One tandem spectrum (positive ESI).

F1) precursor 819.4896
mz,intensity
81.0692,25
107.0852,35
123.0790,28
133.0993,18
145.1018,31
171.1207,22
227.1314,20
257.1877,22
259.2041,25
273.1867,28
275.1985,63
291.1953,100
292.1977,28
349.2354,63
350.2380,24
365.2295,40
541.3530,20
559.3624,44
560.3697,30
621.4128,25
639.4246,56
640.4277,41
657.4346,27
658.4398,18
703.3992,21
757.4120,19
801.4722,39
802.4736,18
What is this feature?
Likely formula C45H70O13 ([M+H]+, ion C45H71O13+). Retention 7.8 min.

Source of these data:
Organism: Citrus sinensis
MS platform: maXis 4G
Preparation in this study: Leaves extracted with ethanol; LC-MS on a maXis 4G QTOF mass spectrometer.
Extract: ethanol
Method: maXis 4G LC-MS
Material: leaf
Study: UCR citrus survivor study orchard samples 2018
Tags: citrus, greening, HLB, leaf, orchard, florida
